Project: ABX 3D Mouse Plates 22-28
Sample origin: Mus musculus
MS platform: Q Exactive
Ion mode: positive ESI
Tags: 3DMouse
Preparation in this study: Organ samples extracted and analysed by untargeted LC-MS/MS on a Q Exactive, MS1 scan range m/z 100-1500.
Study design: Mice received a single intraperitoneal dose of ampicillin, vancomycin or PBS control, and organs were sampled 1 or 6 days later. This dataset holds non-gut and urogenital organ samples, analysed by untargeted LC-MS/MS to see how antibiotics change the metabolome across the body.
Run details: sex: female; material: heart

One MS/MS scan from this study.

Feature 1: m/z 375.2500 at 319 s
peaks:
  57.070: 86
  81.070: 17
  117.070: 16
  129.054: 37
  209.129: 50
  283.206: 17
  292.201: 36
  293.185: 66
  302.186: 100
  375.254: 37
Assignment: Fragments with one fitting formula: 117.070 C9H9+, 81.070 C6H9+, 57.070 C4H9+.
